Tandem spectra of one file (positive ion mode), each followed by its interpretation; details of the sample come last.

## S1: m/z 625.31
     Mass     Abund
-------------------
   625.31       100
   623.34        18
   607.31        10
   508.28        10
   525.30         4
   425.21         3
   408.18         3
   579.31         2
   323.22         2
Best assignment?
Tentative composition C26H46N6NaO10+. A better scan would help confirm this. Confidence 0.79. RT 4.1 min.

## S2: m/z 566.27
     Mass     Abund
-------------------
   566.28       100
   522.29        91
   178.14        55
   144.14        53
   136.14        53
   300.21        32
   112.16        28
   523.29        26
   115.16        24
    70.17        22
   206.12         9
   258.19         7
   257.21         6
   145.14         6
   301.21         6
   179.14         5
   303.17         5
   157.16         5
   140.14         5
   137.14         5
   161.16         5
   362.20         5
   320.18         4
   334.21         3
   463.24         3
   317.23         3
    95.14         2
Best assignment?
Tentative composition C25H44NO13+. The call may need more than this one scan. RT 5.7 min.

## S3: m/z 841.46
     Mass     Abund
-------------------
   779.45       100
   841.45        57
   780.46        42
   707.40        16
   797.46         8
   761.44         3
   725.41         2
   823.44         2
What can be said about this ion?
C41H70NaO16+; most likely C41H70O16 as [M+Na]+. No structure assigned. A better scan would help confirm this. Confidence 0.71. RT 9.7 min.
Chance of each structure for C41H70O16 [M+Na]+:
- COC1CC(CC2OC(O)(C(O)C(=O)O)C(C)C(OC)C2(C)OC)OC2(OC(C)(C3CCC(C4CCC(C5OC(C)(O)C(C)C(O)C5C)O4)O3)C(OC)C2C)C1C (28%)
- none of these (72%)

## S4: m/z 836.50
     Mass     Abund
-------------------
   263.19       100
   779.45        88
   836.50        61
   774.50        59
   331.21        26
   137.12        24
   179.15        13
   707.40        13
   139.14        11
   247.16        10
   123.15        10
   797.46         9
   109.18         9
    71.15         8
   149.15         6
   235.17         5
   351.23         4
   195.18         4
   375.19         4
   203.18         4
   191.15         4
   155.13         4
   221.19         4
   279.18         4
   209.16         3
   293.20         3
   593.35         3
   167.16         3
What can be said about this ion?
Tentative composition C41H74NO16+. Another ion of the same compound would help confirm this. RT 9.7 min.

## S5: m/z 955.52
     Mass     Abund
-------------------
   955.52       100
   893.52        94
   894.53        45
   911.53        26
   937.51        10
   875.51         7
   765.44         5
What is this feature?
Likely COC1CCC(OC2C(C)C(C3CCC(C4CCC(C5(C)OC6(OC(CC7OC(O)(C(O)C(=O)O)C(C)C(O)C7(C)OC)CC(OC)C6C)C(C)C5OC)O4)O3)OC(C)(O)C2C)OC1C or a close isomer (C47H80O18, [M+Na]+). Class: Organooxygen compounds. A better scan would help confirm this. Confidence 0.81. RT 12.3 min.
Chance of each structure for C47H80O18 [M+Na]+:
- COC1CCC(OC2C(C)C(C3CCC(C4CCC(C5(C)OC6(OC(CC7OC(O)(C(O)C(=O)O)C(C)C(O)C7(C)OC)CC(OC)C6C)C(C)C5OC)O4)O3)OC(C)(O)C2C)OC1C (37%)
- COC1CCC(OC2C(C)C(C3CCC(C4CCC(C5(C)OC6(OC(CC7OC(O)(C(O)C(=O)O)C(C)C(OC)C7(C)O)CC(OC)C6C)C(C)C5OC)O4)O3)OC(C)(O)C2C)OC1C (19%)
- none of these (44%)

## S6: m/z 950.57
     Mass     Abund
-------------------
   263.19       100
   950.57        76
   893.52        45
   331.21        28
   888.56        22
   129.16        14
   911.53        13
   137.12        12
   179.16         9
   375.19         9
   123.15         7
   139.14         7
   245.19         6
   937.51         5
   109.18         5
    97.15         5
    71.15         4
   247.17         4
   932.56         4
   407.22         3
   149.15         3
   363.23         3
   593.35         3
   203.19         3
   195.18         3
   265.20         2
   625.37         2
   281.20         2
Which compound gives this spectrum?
Tentative composition C47H84NO18+. Another ion of the same compound would help confirm this. RT 12.3 min.

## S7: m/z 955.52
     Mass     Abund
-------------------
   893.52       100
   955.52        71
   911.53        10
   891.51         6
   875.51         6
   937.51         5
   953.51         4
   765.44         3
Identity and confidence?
Likely COC1CCC(OC2C(C)C(C3CCC(C4CCC(C5(C)OC6(OC(CC7OC(O)(C(O)C(=O)O)C(C)C(O)C7(C)OC)CC(OC)C6C)C(C)C5OC)O4)O3)OC(C)(O)C2C)OC1C or a close isomer (C47H80O18, [M+Na]+). A better scan would help confirm this. Confidence 0.81. RT 13.0 min.
Chance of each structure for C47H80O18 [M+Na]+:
- COC1CCC(OC2C(C)C(C3CCC(C4CCC(C5(C)OC6(OC(CC7OC(O)(C(O)C(=O)O)C(C)C(O)C7(C)OC)CC(OC)C6C)C(C)C5OC)O4)O3)OC(C)(O)C2C)OC1C (37%)
- COC1CCC(OC2C(C)C(C3CCC(C4CCC(C5(C)OC6(OC(CC7OC(O)(C(O)C(=O)O)C(C)C(OC)C7(C)O)CC(OC)C6C)C(C)C5OC)O4)O3)OC(C)(O)C2C)OC1C (19%)
- none of these (44%)

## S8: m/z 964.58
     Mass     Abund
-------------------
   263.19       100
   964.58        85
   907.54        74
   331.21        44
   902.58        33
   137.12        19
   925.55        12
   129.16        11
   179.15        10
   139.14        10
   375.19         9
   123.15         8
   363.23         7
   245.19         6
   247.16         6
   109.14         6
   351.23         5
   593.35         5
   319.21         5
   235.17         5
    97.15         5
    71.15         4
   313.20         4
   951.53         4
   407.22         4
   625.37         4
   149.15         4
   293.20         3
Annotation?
Tentative composition C48H86NO18+. Another ion of the same compound would help confirm this. RT 13.6 min.

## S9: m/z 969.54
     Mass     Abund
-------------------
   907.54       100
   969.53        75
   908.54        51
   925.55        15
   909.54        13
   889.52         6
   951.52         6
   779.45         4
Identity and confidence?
Tentatively Antibiotic K 41, COC1CCC(OC2C(C)C(C3CCC(C4CCC(C5(C)OC6(OC(CC7OC(O)(C(O)C(=O)O)C(C)C(OC)C7(C)OC)CC(OC)C6C)C(C)C5OC)O4)O3)OC(C)(O)C2C)OC1C (C48H82O18, [M+Na]+). A better scan would help confirm this. Confidence 0.64. RT 13.8 min.
Chance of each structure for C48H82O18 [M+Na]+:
- Antibiotic K 41, COC1CCC(OC2C(C)C(C3CCC(C4CCC(C5(C)OC6(OC(CC7OC(O)(C(O)C(=O)O)C(C)C(OC)C7(C)OC)CC(OC)C6C)C(C)C5OC)O4)O3)OC(C)(O)C2C)OC1C (64%)
- COC1CCOC(OC2C(C)C(C3CCC(C4CCC(C5(C)OC6(OC(CC7OC(O)(C(O)C(=O)O)C(C)C(OC)C7(C)OC)CC(OC)C6C)C(C)C5OC)O4)O3)OC(C)(O)C2C)C1C (8%)
- none of these (28%)

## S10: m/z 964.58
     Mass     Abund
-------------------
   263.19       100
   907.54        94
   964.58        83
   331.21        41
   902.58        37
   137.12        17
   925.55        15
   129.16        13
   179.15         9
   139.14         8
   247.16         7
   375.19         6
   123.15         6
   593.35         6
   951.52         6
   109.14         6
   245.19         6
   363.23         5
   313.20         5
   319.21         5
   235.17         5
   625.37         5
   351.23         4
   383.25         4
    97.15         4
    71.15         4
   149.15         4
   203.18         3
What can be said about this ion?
Tentative composition C48H86NO18+. Another ion of the same compound would help confirm this. RT 14.2 min.

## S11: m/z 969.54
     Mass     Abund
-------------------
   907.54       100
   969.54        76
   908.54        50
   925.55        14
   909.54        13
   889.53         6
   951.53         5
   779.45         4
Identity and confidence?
Tentatively Antibiotic K 41, COC1CCC(OC2C(C)C(C3CCC(C4CCC(C5(C)OC6(OC(CC7OC(O)(C(O)C(=O)O)C(C)C(OC)C7(C)OC)CC(OC)C6C)C(C)C5OC)O4)O3)OC(C)(O)C2C)OC1C (C48H82O18, [M+Na]+). A better scan would help confirm this. Confidence 0.65. RT 14.3 min.
Chance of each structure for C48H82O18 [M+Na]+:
- Antibiotic K 41, COC1CCC(OC2C(C)C(C3CCC(C4CCC(C5(C)OC6(OC(CC7OC(O)(C(O)C(=O)O)C(C)C(OC)C7(C)OC)CC(OC)C6C)C(C)C5OC)O4)O3)OC(C)(O)C2C)OC1C (65%)
- COC1CCOC(OC2C(C)C(C3CCC(C4CCC(C5(C)OC6(OC(CC7OC(O)(C(O)C(=O)O)C(C)C(OC)C7(C)OC)CC(OC)C6C)C(C)C5OC)O4)O3)OC(C)(O)C2C)C1C (8%)
- none of these (27%)

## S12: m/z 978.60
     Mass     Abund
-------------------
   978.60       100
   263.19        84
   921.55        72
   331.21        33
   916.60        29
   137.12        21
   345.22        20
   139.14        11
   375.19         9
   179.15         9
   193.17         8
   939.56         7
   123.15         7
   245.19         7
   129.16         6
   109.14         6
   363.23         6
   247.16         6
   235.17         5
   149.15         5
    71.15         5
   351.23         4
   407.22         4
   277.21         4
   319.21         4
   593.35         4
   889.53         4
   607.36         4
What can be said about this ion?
Tentative composition C49H88NO18+. Another ion of the same compound would help confirm this. Confidence 0.66. RT 14.6 min.

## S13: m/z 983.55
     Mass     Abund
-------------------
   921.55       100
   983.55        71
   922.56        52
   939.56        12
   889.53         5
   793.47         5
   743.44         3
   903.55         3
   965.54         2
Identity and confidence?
Tentative composition C49H84NaO18+. A better scan would help confirm this. Confidence 0.74. RT 14.6 min.

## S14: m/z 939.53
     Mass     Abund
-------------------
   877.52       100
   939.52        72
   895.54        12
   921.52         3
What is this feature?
[M+Na]+ of C47H80O17; a weak lead is maduramicin acid, COC1CC(OC2CC(C3OC(C)(O)C(C)CC3C)OC2C2(C)CCC(C3(C)CCC4(CC(O)C(C)C(C(C)C5OC(O)(CC(=O)O)C(C)C(OC)C5OC)O4)O3)O2)OC(C)C1OC or something close to it. A better scan would help confirm this. Confidence 0.53. RT 14.7 min.
Chance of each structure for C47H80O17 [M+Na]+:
- maduramicin acid, COC1CC(OC2CC(C3OC(C)(O)C(C)CC3C)OC2C2(C)CCC(C3(C)CCC4(CC(O)C(C)C(C(C)C5OC(O)(CC(=O)O)C(C)C(OC)C5OC)O4)O3)O2)OC(C)C1OC (27%)
- COC1CC(CC2OC(O)(C(O)C(=O)O)C(C)C(OC)C2(C)OC)OC2(OC(C)(C3CCC(C4CCC(C5OC(C)(O)C(C)C(OCC6CCCCO6)C5C)O4)O3)C(OC)C2C)C1C (4%)
- C15-demethoxy K41-A, COC1CCC(OC2C(C)C(C3CCC(C4CCC(C5(C)CC(C)C6(OC(CC7OC(O)(C(O)C(=O)O)C(C)C(OC)C7(C)OC)CC(OC)C6C)O5)O4)O3)OC(C)(O)C2C)OC1C (3%)
- none of these (66%)

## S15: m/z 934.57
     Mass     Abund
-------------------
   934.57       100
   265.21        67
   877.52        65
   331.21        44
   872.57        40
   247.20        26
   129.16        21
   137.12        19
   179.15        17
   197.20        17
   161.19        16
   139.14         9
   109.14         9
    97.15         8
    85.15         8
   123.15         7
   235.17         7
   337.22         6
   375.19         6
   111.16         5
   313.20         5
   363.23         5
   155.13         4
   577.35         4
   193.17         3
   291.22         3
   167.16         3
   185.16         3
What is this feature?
Tentative composition C47H84NO17+. Another ion of the same compound would help confirm this. RT 14.7 min.

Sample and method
Source: Streptomyces sp.
Medium: R5A
Time: 6 days
Material: culture supernatant and cell pellet extract
Method: positive mode LC-MS/MS
Strain: SCSIO 001680 (strain 63)
Data set: Streptomyces sp. SCSIO 001680 associated with nudibranch
Keywords: streptomyces metablom
